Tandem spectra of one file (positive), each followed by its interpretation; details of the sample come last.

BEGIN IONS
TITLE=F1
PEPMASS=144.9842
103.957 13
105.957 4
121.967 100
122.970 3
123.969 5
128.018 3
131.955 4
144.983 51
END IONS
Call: Ion formula probably C5H2N2NaS+. A better scan would help confirm this. Much of the strong signal is not assigned to this ion. tR 597 s.

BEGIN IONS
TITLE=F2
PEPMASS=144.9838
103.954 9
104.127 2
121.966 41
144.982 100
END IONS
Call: Ion formula probably C5H2N2NaS+. tR 539 s.

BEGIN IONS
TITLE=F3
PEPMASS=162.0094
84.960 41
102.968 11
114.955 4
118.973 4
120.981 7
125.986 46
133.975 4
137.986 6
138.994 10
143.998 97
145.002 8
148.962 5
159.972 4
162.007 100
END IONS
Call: Likely inorganic or metal-containing ion. tR 600 s.

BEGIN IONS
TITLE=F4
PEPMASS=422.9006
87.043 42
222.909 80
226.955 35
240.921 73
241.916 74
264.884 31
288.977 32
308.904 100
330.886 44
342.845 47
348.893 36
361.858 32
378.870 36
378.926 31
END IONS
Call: Likely inorganic or metal-containing ion. A better scan would help confirm this. tR 554 s.

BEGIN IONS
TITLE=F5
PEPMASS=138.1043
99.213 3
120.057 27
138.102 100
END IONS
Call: Ion formula probably C7H12N3+. A better scan would help confirm this. tR 565 s.

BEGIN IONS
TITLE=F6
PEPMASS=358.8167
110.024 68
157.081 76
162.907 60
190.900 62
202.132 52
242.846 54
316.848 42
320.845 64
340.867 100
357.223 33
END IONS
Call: Likely inorganic or metal-containing ion. A better scan would help confirm this. tR 548 s.

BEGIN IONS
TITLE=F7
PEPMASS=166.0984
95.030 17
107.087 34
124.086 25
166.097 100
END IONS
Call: The ion is C8H12N3O+. A better scan would help confirm this. tR 562 s.

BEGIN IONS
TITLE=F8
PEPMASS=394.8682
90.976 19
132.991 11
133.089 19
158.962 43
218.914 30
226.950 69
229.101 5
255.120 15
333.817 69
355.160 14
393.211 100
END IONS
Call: Likely inorganic or metal-containing ion. tR 555 s.

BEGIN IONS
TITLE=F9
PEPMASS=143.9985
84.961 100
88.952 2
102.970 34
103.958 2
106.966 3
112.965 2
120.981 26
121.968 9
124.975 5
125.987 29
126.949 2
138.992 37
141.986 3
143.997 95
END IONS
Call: Likely inorganic or metal-containing ion. tR 598 s.

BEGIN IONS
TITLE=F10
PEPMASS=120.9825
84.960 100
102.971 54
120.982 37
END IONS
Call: Mass differences fit H2O to 102.971, 2 H2O to 84.960. tR 599 s.

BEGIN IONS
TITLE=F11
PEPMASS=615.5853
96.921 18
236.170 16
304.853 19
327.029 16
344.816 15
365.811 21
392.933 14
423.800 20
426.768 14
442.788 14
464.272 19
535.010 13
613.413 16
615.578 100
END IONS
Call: Ion formula probably C38H76N2NaO2+. Another ion of the same compound would help confirm this. Much of the strong signal is not assigned to this ion. tR 575 s.

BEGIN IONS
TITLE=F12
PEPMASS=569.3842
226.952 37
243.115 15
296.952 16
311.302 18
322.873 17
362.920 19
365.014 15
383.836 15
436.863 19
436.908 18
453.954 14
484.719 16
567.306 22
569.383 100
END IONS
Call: The ion is C33H54NaO6+. Another ion of the same compound would help confirm this. Much of the strong signal is not assigned to this ion. tR 584 s.

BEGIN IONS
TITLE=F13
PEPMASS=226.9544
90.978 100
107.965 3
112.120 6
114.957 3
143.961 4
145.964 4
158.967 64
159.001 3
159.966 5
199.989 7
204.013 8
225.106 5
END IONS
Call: Likely inorganic or metal-containing ion. tR 564 s.

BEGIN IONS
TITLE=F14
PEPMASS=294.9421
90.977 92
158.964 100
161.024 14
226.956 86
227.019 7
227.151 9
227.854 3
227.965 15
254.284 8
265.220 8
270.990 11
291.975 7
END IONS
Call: Likely inorganic or metal-containing ion. tR 587 s.

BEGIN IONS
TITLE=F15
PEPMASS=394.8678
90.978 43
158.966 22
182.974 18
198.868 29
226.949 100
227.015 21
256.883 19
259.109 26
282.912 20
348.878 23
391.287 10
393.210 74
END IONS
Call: Likely inorganic or metal-containing ion. tR 588 s.

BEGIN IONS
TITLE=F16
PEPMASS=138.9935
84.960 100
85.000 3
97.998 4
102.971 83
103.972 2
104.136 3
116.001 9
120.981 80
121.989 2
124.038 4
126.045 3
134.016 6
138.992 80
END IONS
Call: Reads as calcium adduct ion (CaCH7O5+). tR 600 s.

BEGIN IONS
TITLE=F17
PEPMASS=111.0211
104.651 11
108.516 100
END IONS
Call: Ion formula probably C2H8O3P+. A better scan would help confirm this. tR 540 s.

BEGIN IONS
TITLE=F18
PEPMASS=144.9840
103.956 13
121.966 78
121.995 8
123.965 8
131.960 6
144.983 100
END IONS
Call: Ion formula probably C5H2N2NaS+. A better scan would help confirm this. tR 576 s.

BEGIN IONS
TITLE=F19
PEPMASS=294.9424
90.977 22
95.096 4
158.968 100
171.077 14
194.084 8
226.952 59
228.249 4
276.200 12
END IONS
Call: Reads as salt cluster ion (C4O4F6Na3+). tR 556 s.

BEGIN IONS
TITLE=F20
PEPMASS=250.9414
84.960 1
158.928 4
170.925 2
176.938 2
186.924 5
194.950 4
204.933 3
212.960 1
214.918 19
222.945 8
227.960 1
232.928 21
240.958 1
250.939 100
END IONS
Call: Likely inorganic or metal-containing ion. tR 598 s.

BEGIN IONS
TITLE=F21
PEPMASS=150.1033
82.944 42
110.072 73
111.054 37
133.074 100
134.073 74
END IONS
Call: Ion formula probably C8H12N3+. A better scan would help confirm this. tR 592 s.

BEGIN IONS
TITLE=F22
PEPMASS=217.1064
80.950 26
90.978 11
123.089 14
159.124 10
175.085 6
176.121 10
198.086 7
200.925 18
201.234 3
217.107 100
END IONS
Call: Likely inorganic or metal-containing ion. A better scan would help confirm this. tR 580 s.

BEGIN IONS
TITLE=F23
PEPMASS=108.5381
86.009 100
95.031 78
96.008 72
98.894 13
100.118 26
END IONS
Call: Likely inorganic or metal-containing ion. A better scan would help confirm this. tR 600 s.

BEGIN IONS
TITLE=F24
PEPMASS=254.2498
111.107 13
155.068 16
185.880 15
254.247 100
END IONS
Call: Ion formula probably C16H32NO+. A better scan would help confirm this. tR 596 s.

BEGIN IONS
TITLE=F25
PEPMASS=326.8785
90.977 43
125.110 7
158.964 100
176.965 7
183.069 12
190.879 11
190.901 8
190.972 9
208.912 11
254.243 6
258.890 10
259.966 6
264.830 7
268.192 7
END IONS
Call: Likely inorganic or metal-containing ion. A better scan would help confirm this. tR 571 s.

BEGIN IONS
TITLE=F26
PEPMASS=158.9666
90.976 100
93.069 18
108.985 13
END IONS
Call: Reads as salt cluster ion (C2H2O4Na3+). A better scan would help confirm this. tR 576 s.

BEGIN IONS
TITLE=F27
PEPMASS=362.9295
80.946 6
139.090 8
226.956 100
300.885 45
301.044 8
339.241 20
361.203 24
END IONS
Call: Likely inorganic or metal-containing ion. A better scan would help confirm this. tR 547 s.

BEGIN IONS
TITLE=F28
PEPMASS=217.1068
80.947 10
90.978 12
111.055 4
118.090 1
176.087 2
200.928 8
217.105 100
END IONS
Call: Likely inorganic or metal-containing ion. A better scan would help confirm this. tR 546 s.

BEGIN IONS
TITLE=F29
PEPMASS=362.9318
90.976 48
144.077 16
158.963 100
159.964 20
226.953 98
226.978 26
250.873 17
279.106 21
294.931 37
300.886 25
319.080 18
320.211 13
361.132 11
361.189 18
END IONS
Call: Likely inorganic or metal-containing ion. A better scan would help confirm this. tR 583 s.

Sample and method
Organism: Homo sapiens
Acquired on: maXis
Method: C18 reverse phase, ESI positive, maXis
Clinical group: healthy
Material: facial skin swab
Extract: ethanol-water 1:1
Title: Shiseido skin samples
